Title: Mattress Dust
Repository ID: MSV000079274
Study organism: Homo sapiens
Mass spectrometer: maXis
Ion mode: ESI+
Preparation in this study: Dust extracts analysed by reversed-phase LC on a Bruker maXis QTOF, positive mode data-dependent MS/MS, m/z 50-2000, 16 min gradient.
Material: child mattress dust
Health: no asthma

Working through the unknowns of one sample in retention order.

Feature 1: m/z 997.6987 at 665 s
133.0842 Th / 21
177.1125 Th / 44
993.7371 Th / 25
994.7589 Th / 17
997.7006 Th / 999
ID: Ion C50H102NaO17+, likely [M+Na]+ of C50H102O17; structure open. This ion alone may not settle the call. (p = 0.75)

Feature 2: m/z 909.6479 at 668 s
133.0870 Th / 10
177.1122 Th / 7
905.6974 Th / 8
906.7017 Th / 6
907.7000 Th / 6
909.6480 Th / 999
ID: Best ion formula, uncertain: C46H94NaO15+. This ion alone may not settle the call.

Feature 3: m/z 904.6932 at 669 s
117.0911 Th / 175 "C6H13O2+"
125.1297 Th / 72
131.0699 Th / 86 "C6H11O3+"
133.0857 Th / 999
134.0889 Th / 62
155.1790 Th / 75 "C11H23+"
161.1180 Th / 111 "C8H17O3+"
175.0973 Th / 145 "C8H15O4+"
177.1119 Th / 838
178.1171 Th / 94
197.2258 Th / 67 "C14H29+"
221.1372 Th / 348
253.2894 Th / 121 "C18H37+"
265.1615 Th / 194
297.3128 Th / 59 "C20H41O+"
309.1885 Th / 109 "C14H29O7+"
341.3411 Th / 207 "C22H45O2+"
342.3439 Th / 103
353.2222 Th / 106 "C27H29+"
385.3674 Th / 118 "C24H49O3+"
386.3692 Th / 107
887.6670 Th / 250 "C46H95O15+"
888.6714 Th / 136 "C45H94NO15+"
904.6891 Th / 905 "precursor"
ID: Tentatively CCCCCCCCCCCCCCCCCCOCCOCCOCCOCCOCCOCCOCCOCCOCCOCCOCCOCCOCCOCCO or a related isomer (C46H94O15, [M+NH4]+). (p = 0.50).
Ranked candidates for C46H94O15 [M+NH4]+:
CCCCCCCCCCCCCCCCCCOCCOCCOCCOCCOCCOCCOCCOCCOCCOCCOCCOCCOCCOCCO 0.35
not listed 0.65

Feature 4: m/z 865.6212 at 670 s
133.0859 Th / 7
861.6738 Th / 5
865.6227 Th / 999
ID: Best ion formula, uncertain: C44H90NaO14+. This ion alone may not settle the call. (p = 0.72)

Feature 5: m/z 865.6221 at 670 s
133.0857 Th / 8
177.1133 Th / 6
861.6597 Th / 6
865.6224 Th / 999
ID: Best ion formula, uncertain: C44H90NaO14+. This ion alone may not settle the call. (p = 0.72)

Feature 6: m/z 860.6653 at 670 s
111.1177 Th / 58 "C8H15+"
117.0913 Th / 173 "C6H13O2+"
131.0687 Th / 78 "C6H11O3+"
133.0862 Th / 872
134.0882 Th / 104
155.1775 Th / 86 "C11H23+"
161.1175 Th / 72 "C8H17O3+"
169.1969 Th / 90 "C12H25+"
175.0955 Th / 183 "C8H15O4+"
177.1113 Th / 999
178.1147 Th / 103
183.2113 Th / 88 "C13H27+"
197.2266 Th / 98 "C14H29+"
219.1249 Th / 70
221.1376 Th / 256
253.2897 Th / 114 "C18H37+"
265.1627 Th / 165 "C12H25O6+"
297.3136 Th / 133 "C20H41O+"
309.1905 Th / 78 "C14H29O7+"
341.3409 Th / 262 "C22H45O2+"
353.2169 Th / 81 "C16H33O8+"
385.3650 Th / 159 "C24H49O3+"
386.3678 Th / 64
591.3575 Th / 63 "C26H55O14+"
843.6406 Th / 276 "C44H91O14+"
844.6442 Th / 143 "C43H90NO14+"
845.6502 Th / 56
860.6652 Th / 936 "precursor"
ID: Ion C44H94NO14+, likely [M+NH4]+ of C44H90O14; structure open. (p = 0.73).
Ranked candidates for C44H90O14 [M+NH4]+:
CCCCCCCCCCCCCCCCCCOCCOCCOCCOCCOCCOCCOCCOCCOCCOCCOCCOCCOCCO 0.33
not listed 0.67

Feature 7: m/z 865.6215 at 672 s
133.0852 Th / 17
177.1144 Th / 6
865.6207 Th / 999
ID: Best ion formula, uncertain: C44H90NaO14+. This ion alone may not settle the call. (p = 0.72)

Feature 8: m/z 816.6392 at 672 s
97.1014 Th / 50 "C7H13+"
111.1157 Th / 48 "C8H15+"
117.0908 Th / 97 "C6H13O2+"
133.0860 Th / 999
134.0880 Th / 80
141.1655 Th / 54 "C10H21+"
161.1150 Th / 47
169.1935 Th / 91 "C12H25+"
175.0940 Th / 63
177.1116 Th / 869
178.1145 Th / 66
183.2101 Th / 97 "C13H27+"
197.2253 Th / 42 "C14H29+"
221.1394 Th / 214
253.2887 Th / 56 "C18H37+"
265.1638 Th / 115 "C12H25O6+"
297.3144 Th / 77 "C20H41O+"
309.1899 Th / 62 "C14H29O7+"
341.3408 Th / 230 "C22H45O2+"
342.3439 Th / 66
353.2163 Th / 64 "C16H33O8+"
385.3658 Th / 187 "C24H49O3+"
397.2402 Th / 56
547.3335 Th / 101 "C24H51O13+"
799.6120 Th / 235 "C42H87O13+"
800.6152 Th / 176 "C41H86NO13+"
801.6135 Th / 65
816.6396 Th / 872 "precursor"
ID: Tentatively CCCCCCCCCCCCCCCCCCOCCOCCOCCOCCOCCOCCOCCOCCOCCOCCOCCOCCO or a related isomer (C42H86O13, [M+NH4]+). (p = 0.52).
Ranked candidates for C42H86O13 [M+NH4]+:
CCCCCCCCCCCCCCCCCCOCCOCCOCCOCCOCCOCCOCCOCCOCCOCCOCCOCCO 0.40
CC(CCC(COCCOCCOCCOCCOCCOCCOCCOCCOCCOCCOCCOCCO)C(C)CC(C)(C)C)CC(C)(C)C 0.03
not listed 0.57

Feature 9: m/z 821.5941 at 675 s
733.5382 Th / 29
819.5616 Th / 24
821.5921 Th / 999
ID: Best ion formula, uncertain: C42H86NaO13+. This scan alone may not settle the call. (p = 0.73).
Ranked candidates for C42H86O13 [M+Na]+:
CCCCCCCCCCCCCCCCCCOCCOCCOCCOCCOCCOCCOCCOCCOCCOCCOCCOCCO 0.28
CCCCCCCCCCCCOCC(C)OCC(C)OCC(C)OCC(C)OCC(C)OCC(C)OCCOCCOCCOCCOCCOCCO 0.07
not listed 0.65

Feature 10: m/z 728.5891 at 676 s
111.1166 Th / 55 "C8H15+"
117.0910 Th / 65 "C6H13O2+"
125.1317 Th / 47 "C9H17+"
131.0694 Th / 60 "C6H11O3+"
133.0862 Th / 999
134.0901 Th / 86
155.1793 Th / 87 "C11H23+"
169.1941 Th / 46 "C12H25+"
177.1118 Th / 778
178.1156 Th / 69
183.2097 Th / 57 "C13H27+"
197.2287 Th / 47
221.1377 Th / 163
253.2883 Th / 65 "C18H37+"
265.1656 Th / 104 "C12H25O6+"
297.3154 Th / 100 "C20H41O+"
309.1926 Th / 96 "C14H29O7+"
327.2026 Th / 60 "C14H31O8+"
341.3397 Th / 238 "C22H45O2+"
342.3449 Th / 54
353.2127 Th / 46
385.3672 Th / 138 "C24H49O3+"
415.2540 Th / 47 "C18H39O10+"
459.2794 Th / 115 "C20H43O11+"
711.5610 Th / 405 "C38H79O11+"
712.5618 Th / 127
713.5681 Th / 69
728.5895 Th / 384 "precursor"
ID: Tentatively CCCCCCCCCCCCCCCCCCOCCOCCOCCOCCOCCOCCOCCOCCOCCOCCO or a related isomer (C38H78O11, [M+NH4]+). This scan alone may not settle the call. (p = 0.51).
Ranked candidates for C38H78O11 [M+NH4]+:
CCCCCCCCCCCCCCCCCCOCCOCCOCCOCCOCCOCCOCCOCCOCCOCCO 0.31
not listed 0.69

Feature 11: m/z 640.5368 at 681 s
97.1002 Th / 55 "C7H13+"
111.1162 Th / 51 "C8H15+"
117.0907 Th / 51 "C6H13O2+"
125.1324 Th / 57 "C9H17+"
127.1469 Th / 45 "C9H19+"
131.0697 Th / 54 "C6H11O3+"
133.0859 Th / 992
134.0890 Th / 104
141.1627 Th / 63 "C10H21+"
155.1795 Th / 70 "C11H23+"
169.1950 Th / 70 "C12H25+"
175.0974 Th / 51 "C8H15O4+"
177.1118 Th / 999
178.1161 Th / 80
183.2105 Th / 82 "C13H27+"
221.1383 Th / 185
253.2884 Th / 107 "C18H37+"
265.1630 Th / 115 "C12H25O6+"
283.1755 Th / 98 "C12H27O7+"
297.3135 Th / 71 "C20H41O+"
327.2001 Th / 90 "C14H31O8+"
341.3391 Th / 193 "C22H45O2+"
371.2274 Th / 346 "C16H35O9+"
372.2292 Th / 55
385.3676 Th / 115
623.5065 Th / 403 "C34H71O9+"
624.5085 Th / 157
640.5319 Th / 173 "precursor"
ID: Tentatively CCCCCCCCCCCCCCCCCCOCCOCCOCCOCCOCCOCCOCCOCCO or a related isomer (C34H70O9, [M+NH4]+). (p = 0.52).
Ranked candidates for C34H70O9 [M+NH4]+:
CCCCCCCCCCCCCCCCCCOCCOCCOCCOCCOCCOCCOCCOCCO 0.52
not listed 0.48

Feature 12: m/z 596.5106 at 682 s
111.1173 Th / 60 "C8H15+"
113.1325 Th / 51 "C8H17+"
117.0919 Th / 52 "C6H13O2+"
127.1485 Th / 44 "C9H19+"
133.0860 Th / 999
134.0901 Th / 114
155.1790 Th / 51 "C11H23+"
169.1944 Th / 76 "C12H25+"
177.1121 Th / 798
178.1147 Th / 109
183.2107 Th / 46 "C13H27+"
195.1208 Th / 49 "C8H19O5+"
197.2273 Th / 92 "C14H29+"
211.2432 Th / 41 "C15H31+"
221.1380 Th / 167
239.1488 Th / 135 "C10H23O6+"
253.2883 Th / 93 "C18H37+"
265.1646 Th / 43 "C12H25O6+"
283.1744 Th / 107 "C12H27O7+"
297.3130 Th / 125 "C20H41O+"
327.2027 Th / 391 "C14H31O8+"
328.2024 Th / 103
341.3407 Th / 144
342.3437 Th / 49
385.3675 Th / 119
579.4807 Th / 421 "C32H67O8+"
580.4852 Th / 167
596.5048 Th / 94 "precursor"
ID: Tentatively CCCCCCCCCCCCCCCCCCOCCOCCOCCOCCOCCOCCOCCO or a related isomer (C32H66O8, [M+NH4]+). Likely class: Organooxygen compounds. (p = 0.52).
Ranked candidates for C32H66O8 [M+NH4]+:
CCCCCCCCCCCCCCCCCCOCCOCCOCCOCCOCCOCCOCCO 0.52
not listed 0.48

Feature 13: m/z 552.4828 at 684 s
113.1318 Th / 42 "C8H17+"
117.0895 Th / 39
127.1490 Th / 45 "C9H19+"
133.0861 Th / 999
134.0901 Th / 103
155.1778 Th / 62 "C11H23+"
169.1943 Th / 88 "C12H25+"
177.1116 Th / 677
178.1159 Th / 59
183.2124 Th / 58 "C13H27+"
195.1216 Th / 149 "C8H19O5+"
196.1257 Th / 42
197.2271 Th / 52 "C14H29+"
221.1375 Th / 67
222.1368 Th / 51
239.1468 Th / 187 "C10H23O6+"
253.2914 Th / 51 "C18H37+"
283.1740 Th / 494 "C12H27O7+"
284.1755 Th / 57
297.3121 Th / 42 "C20H41O+"
341.3400 Th / 134
342.3416 Th / 50
385.3633 Th / 50
447.3998 Th / 55 "C26H55O5+"
491.4247 Th / 40 "C28H59O6+"
535.4561 Th / 321 "C30H63O7+"
536.4578 Th / 122
537.4583 Th / 79
ID: Tentatively CCCCCCCCCCCCCCCCCCOCCOCCOCCOCCOCCOCCO or a related isomer (C30H62O7, [M+NH4]+). (p = 0.51).
Ranked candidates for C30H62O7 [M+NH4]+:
CCCCCCCCCCCCCCCCCCOCCOCCOCCOCCOCCOCCO 0.41
not listed 0.59

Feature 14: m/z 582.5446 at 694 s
227.1991 Th / 68 "C14H27O2+"
255.2324 Th / 999 "C16H31O2+"
256.2358 Th / 173
257.2372 Th / 51
283.2628 Th / 889 "C18H35O2+"
284.2665 Th / 175
285.2672 Th / 49
311.2921 Th / 57 "C20H39O2+"
312.2959 Th / 62
582.5428 Th / 332 "precursor"
ID: Best ion formula, uncertain: C36H72NO4+. (p = 0.82)

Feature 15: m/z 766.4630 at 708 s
654.3347 Th / 168 "C36H44N7O5+"
655.3449 Th / 73
711.3800 Th / 41
712.3743 Th / 48
766.4639 Th / 999 "precursor"
ID: [M+H]+ of C44H59N7O5; best candidate, uncertain: Iscotrizinol, CCCCC(CC)COC(=O)c1ccc(Nc2nc(Nc3ccc(C(=O)NC(C)(C)C)cc3)nc(Nc3ccc(C(=O)OCC(CC)CCCC)cc3)n2)cc1. This scan alone may not settle the call. (p = 0.61).
Ranked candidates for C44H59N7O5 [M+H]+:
Iscotrizinol, CCCCC(CC)COC(=O)c1ccc(Nc2nc(Nc3ccc(C(=O)NC(C)(C)C)cc3)nc(Nc3ccc(C(=O)OCC(CC)CCCC)cc3)n2)cc1 0.61
CCCCNC(=O)c1ccc(Nc2nc(Nc3ccc(C(=O)OCC(CC)CCCC)cc3)nc(Nc3ccc(C(=O)OCC(CC)CCCC)cc3)n2)cc1 0.08
CCC(CC)CCCOC(=O)c1ccc(Nc2nc(Nc3ccc(C(=O)NC(C)(C)C)cc3)nc(Nc3ccc(C(=O)OCCCC(CC)CC)cc3)n2)cc1 0.07
not listed 0.24

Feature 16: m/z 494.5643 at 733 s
250.2526 Th / 60
270.3165 Th / 87 "C18H40N+"
494.5647 Th / 999 "precursor"
ID: Tentatively Dihexadecyldimethylammonium, CCCCCCCCCCCCCCCC[N+](C)(C)CCCCCCCCCCCCCCCC or a related isomer (C34H72N, [M]+). This scan alone may not settle the call. (p = 0.62).
Ranked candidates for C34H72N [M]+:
Dihexadecyldimethylammonium, CCCCCCCCCCCCCCCC[N+](C)(C)CCCCCCCCCCCCCCCC 0.62
CCC(CCCC(C)CCCC(C)C)CC[N+](C)(C)CCCC(C)CCCC(C)CCCC(C)C 0.04
bis(3-ethyl-7,11-dimethyldodecyl)-dimethylazanium, CCC(CCCC(C)CCCC(C)C)CC[N+](C)(C)CCC(CC)CCCC(C)CCCC(C)C 0.04
dimethyl-bis(14-methylpentadecyl)azanium, CC(C)CCCCCCCCCCCCC[N+](C)(C)CCCCCCCCCCCCCC(C)C 0.04
7-ethyltetradecyl-hexadecyl-dimethylazanium, CCCCCCCCCCCCCCCC[N+](C)(C)CCCCCCC(CC)CCCCCCC 0.03
not listed 0.23

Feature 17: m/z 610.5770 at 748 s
255.2319 Th / 191 "C16H31O2+"
256.2354 Th / 43
283.2631 Th / 999 "C18H35O2+"
284.2675 Th / 252
311.2944 Th / 247 "C20H39O2+"
312.2956 Th / 45
610.5759 Th / 187 "precursor"
ID: Best ion formula, uncertain: C38H76NO4+. (p = 0.82).
Ranked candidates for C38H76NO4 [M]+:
bis(2-hexadecanoyloxyethyl)-dimethylazanium, CCCCCCCCCCCCCCCC(=O)OCC[N+](C)(C)CCOC(=O)CCCCCCCCCCCCCCC 0.36
not listed 0.64

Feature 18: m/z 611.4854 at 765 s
228.2040 Th / 26
255.2303 Th / 58 "C16H31O2+"
283.2631 Th / 155 "C18H35O2+"
284.2649 Th / 62
311.2929 Th / 48 "C20H39O2+"
611.4849 Th / 999 "precursor"
ID: Best ion formula, uncertain: C34H68NaO7+. (p = 0.66).
Ranked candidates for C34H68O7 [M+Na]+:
CCCCCCCCCCCCCCCC(=O)OCCOCCOCCOCCOCCOCCCCCCCC 0.18
CCCCCCCCCCCCCCCCCC(=O)OCCOCCOCCOCCOCCOCCCCCC 0.12
not listed 0.70

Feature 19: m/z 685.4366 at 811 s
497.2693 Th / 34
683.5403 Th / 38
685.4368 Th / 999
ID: The ion is C42H63NaO4P+. This ion alone may not settle the call.

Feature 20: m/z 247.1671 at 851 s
107.0606 Th / 71 "C6H7N2+"
124.0876 Th / 999 "C6H10N3+"
125.0895 Th / 53
148.0872 Th / 299 "C8H10N3+"
165.1138 Th / 124 "C8H13N4+"
189.1143 Th / 38
ID: Best ion formula, uncertain: C12H19N6+. (p = 0.74)
